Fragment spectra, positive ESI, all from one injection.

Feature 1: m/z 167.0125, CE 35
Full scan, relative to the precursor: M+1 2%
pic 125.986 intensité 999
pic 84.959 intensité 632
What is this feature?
Likely calcium adduct ion: CaC5H7N2O2+. Estimated probability 0.87. Eluted at 138 s.

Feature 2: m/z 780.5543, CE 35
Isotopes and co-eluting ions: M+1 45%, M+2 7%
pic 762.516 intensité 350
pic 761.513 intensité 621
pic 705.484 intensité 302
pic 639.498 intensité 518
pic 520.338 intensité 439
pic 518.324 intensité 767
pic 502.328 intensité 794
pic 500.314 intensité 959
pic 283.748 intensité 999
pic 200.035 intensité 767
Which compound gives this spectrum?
The ion is C44H79NO8P+. This scan alone may not settle the call. Eluted at 289 s.

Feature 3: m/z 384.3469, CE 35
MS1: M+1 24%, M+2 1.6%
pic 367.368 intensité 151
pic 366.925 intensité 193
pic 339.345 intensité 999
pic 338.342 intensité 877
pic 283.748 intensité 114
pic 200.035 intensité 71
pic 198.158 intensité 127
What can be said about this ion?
Ion formula probably C23H46NO3+. Some main peaks are unassigned, so the spectrum may be mixed. Eluted at 254 s.

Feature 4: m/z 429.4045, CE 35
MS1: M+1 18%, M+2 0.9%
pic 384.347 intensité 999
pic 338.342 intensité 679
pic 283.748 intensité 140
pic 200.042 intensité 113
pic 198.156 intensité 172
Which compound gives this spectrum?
Mass differences fit C2H7N to 384.347, C3H9NO2 to 338.342. Formula candidates: C25H53N2O3+, score 0.12. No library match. Eluted at 128 s.

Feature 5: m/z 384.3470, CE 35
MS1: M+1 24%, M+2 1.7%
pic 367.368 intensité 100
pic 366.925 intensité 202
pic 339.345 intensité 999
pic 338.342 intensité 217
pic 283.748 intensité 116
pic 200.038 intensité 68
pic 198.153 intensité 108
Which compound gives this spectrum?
Ion C23H46NO3+, likely [M+H]+ of C23H45NO3; structure open. Some main peaks are unassigned, so the spectrum may be mixed. Eluted at 218 s.

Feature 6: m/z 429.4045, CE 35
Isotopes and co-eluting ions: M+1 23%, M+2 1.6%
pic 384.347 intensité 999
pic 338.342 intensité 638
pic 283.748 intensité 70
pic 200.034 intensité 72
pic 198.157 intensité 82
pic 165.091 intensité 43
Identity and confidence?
Mass differences fit C2H7N to 384.347, C3H9NO2 to 338.342. Formula candidates: C25H53N2O3+, score 0.59. Top candidate: [M+H]+ of C25H52N2O3. Assuming C25H53N2O3+: peaks explained: 384.347 C23H46NO3+, 338.342 C22H44NO+, 165.091 C10H13O2+. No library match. Eluted at 261 s.

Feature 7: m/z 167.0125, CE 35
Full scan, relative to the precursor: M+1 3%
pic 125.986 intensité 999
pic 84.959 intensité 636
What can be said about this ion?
Likely calcium adduct ion: CaC5H7N2O2+. Estimated probability 0.87. Eluted at 6 s.

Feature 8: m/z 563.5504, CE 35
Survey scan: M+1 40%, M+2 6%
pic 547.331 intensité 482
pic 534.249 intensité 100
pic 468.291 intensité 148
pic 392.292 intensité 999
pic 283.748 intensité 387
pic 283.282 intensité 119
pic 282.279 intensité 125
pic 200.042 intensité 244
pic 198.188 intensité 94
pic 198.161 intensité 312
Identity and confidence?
The ion is C36H71N2O2+. This scan alone may not settle the call. Some main peaks are unassigned, so the spectrum may be mixed. Eluted at 86 s.

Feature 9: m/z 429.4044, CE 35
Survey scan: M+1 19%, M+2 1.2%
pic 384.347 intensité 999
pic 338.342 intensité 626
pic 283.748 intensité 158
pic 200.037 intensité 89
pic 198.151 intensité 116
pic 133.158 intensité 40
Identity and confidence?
Mass differences fit C2H7N to 384.347, C3H9NO2 to 338.342. Formula candidates: C25H53N2O3+, score 0.40. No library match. Eluted at 137 s.

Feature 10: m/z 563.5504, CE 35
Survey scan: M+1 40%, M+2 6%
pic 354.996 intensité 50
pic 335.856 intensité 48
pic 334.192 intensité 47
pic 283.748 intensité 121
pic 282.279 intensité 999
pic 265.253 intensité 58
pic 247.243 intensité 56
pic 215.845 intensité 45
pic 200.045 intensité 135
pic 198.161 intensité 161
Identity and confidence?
Ion formula probably C36H71N2O2+. Estimated probability 0.57. Eluted at 81 s.
Peaks: m/z 282.279 C18H36NO+; m/z 265.253 C18H33O+; m/z 247.243 C18H31+

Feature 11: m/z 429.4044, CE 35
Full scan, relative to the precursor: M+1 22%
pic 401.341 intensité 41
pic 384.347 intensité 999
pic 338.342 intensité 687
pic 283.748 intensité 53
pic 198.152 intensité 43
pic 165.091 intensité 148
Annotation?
Mass differences fit C2H7N to 384.347, C3H9NO2 to 338.342. Formula candidates: C25H53N2O3+, score 0.73. Top candidate: [M+H]+ of C25H52N2O3. Assuming C25H53N2O3+: fragments: 384.347 C23H46NO3+, 338.342 C22H44NO+, 165.091 C10H13O2+. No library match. Eluted at 269 s.

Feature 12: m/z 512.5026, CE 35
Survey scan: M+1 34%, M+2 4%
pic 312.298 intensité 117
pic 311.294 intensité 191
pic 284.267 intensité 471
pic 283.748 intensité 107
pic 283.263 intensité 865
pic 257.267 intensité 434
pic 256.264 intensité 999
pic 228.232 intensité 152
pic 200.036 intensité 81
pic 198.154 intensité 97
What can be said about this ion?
The ion is C32H66NO3+. This scan alone may not settle the call. Estimated probability 0.97. Eluted at 271 s.
Peaks: m/z 311.294 C20H39O2+; m/z 283.263 C18H35O2+; m/z 256.264 C16H34NO+; m/z 228.232 C14H30NO+

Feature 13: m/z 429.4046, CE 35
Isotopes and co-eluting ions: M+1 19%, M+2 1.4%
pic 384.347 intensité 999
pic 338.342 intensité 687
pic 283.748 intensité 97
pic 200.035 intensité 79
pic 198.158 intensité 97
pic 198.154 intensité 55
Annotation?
Mass differences fit C2H7N to 384.347, C3H9NO2 to 338.342. Formula candidates: C25H53N2O3+, score 0.21. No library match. Eluted at 146 s.

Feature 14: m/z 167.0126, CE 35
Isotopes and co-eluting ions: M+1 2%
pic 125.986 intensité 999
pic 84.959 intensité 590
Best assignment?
Likely calcium adduct ion: CaC5H7N2O2+. This scan alone may not settle the call. Estimated probability 0.85. Eluted at 211 s.

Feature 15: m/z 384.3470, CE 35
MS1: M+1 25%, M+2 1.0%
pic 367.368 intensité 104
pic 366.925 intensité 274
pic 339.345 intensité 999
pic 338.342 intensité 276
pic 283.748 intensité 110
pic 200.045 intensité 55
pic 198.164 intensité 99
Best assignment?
Ion C23H46NO3+, likely [M+H]+ of C23H45NO3; structure open. Some main peaks are unassigned, so the spectrum may be mixed. Eluted at 23 s.

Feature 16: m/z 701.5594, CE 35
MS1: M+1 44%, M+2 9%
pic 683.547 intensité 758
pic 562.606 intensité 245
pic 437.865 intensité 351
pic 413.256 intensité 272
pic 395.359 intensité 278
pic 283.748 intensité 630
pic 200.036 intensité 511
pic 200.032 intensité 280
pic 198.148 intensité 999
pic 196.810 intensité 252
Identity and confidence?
The ion is C39H78N2O6P+. This scan alone may not settle the call. Some main peaks are unassigned, so the spectrum may be mixed. Eluted at 301 s.

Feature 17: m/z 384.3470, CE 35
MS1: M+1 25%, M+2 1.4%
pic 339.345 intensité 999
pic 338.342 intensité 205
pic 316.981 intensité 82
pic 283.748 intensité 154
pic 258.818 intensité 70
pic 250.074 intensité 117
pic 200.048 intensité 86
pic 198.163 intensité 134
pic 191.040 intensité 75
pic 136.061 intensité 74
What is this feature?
Ion formula probably C23H46NO3+. Some main peaks are unassigned, so the spectrum may be mixed. Eluted at 31 s.

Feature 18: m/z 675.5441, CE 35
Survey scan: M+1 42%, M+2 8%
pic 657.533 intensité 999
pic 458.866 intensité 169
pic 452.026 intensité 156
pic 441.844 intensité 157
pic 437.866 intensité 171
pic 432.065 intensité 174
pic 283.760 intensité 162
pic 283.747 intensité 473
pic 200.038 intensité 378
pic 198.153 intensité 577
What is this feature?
Ion formula probably C37H76N2O6P+. Some main peaks are unassigned, so the spectrum may be mixed. Eluted at 293 s.

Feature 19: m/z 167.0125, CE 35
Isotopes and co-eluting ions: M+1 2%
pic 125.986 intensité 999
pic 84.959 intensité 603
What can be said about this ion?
Likely calcium adduct ion: CaC5H7N2O2+. Estimated probability 0.87. Eluted at 25 s.

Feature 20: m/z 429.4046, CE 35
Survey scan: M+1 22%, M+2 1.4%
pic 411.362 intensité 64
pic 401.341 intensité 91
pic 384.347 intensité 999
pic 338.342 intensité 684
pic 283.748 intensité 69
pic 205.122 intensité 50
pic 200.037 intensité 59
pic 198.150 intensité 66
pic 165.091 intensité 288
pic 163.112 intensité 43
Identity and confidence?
Mass differences fit C2H7N to 384.347, C3H9NO2 to 338.342. Formula candidates: C25H53N2O3+, score 0.79. Top candidate: [M+H]+ of C25H52N2O3. Assuming C25H53N2O3+: main product ions: 384.347 C23H46NO3+, 338.342 C22H44NO+, 165.091 C10H13O2+, 163.112 C11H15O+. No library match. Eluted at 297 s.

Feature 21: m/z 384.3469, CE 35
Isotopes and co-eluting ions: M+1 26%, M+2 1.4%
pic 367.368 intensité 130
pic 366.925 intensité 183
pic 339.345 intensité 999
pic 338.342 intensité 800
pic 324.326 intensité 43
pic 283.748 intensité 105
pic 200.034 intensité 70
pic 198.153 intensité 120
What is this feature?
The ion is C23H46NO3+. Some main peaks are unassigned, so the spectrum may be mixed. Eluted at 272 s.

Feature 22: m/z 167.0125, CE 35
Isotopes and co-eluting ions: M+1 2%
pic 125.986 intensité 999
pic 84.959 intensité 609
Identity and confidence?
Likely calcium adduct ion: CaC5H7N2O2+. Estimated probability 0.87. Eluted at 165 s.

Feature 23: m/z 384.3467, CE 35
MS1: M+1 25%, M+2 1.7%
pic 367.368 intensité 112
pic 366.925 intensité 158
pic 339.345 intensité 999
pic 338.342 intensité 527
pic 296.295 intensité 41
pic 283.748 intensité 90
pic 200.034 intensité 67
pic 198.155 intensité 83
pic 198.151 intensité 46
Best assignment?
The ion is C23H46NO3+. Some main peaks are unassigned, so the spectrum may be mixed. Eluted at 245 s.

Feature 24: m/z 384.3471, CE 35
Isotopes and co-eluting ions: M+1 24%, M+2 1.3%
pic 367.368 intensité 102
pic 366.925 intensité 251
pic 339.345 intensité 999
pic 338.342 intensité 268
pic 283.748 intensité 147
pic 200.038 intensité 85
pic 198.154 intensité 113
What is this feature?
Ion C23H46NO3+, likely [M+H]+ of C23H45NO3; structure open. Some main peaks are unassigned, so the spectrum may be mixed. Eluted at 210 s.

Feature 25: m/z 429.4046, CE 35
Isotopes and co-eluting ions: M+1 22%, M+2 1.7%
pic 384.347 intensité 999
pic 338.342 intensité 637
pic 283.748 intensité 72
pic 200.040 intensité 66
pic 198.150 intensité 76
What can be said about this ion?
Mass differences fit C2H7N to 384.347, C3H9NO2 to 338.342. Formula candidates: C25H53N2O3+, score 0.32. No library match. Eluted at 154 s.

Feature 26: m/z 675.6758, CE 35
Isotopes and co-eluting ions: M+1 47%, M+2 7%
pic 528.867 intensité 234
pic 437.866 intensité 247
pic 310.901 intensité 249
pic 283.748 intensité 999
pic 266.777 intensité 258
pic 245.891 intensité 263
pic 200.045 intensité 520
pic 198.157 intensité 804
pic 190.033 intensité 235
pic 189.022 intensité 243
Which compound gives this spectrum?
Ion formula probably C44H87N2O2+. This ion alone may not settle the call. Some main peaks are unassigned, so the spectrum may be mixed. Eluted at 183 s.

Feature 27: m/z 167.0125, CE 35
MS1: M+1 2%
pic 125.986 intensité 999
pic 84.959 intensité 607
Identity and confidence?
Likely calcium adduct ion: CaC5H7N2O2+. This scan alone may not settle the call. Estimated probability 0.85. Eluted at 130 s.

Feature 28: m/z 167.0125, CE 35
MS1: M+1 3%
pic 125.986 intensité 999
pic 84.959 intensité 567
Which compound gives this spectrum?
Likely calcium adduct ion: CaC5H7N2O2+. Estimated probability 0.87. Eluted at 147 s.

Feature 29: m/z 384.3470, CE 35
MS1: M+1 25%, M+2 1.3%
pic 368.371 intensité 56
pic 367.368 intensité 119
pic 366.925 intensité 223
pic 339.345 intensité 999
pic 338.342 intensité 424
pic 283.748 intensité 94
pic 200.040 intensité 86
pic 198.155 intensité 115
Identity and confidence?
Ion formula probably C23H46NO3+. Some main peaks are unassigned, so the spectrum may be mixed. Eluted at 227 s.

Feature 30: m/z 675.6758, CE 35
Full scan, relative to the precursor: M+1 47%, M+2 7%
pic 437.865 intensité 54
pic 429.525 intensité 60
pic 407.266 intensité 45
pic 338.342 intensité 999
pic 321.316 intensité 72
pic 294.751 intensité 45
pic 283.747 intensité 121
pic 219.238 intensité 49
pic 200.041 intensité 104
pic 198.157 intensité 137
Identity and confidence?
A weak lead: FA 22:1 amide, C22H43NO, [2M+H]+. This ion alone may not settle the call. Estimated probability 0.65. Eluted at 178 s.
Peaks: m/z 338.342 C22H44NO+; m/z 321.316 C22H41O+

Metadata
MS platform: Thermo LTQ XL
Sample: method: reversed phase C18 UPLC, LTQ XL; run type: pooled QC; chromatography: Reversed phase; ACQUITY UPLC BEH C18 (50 x 2.1mm,1.7um); material: Lung
Title: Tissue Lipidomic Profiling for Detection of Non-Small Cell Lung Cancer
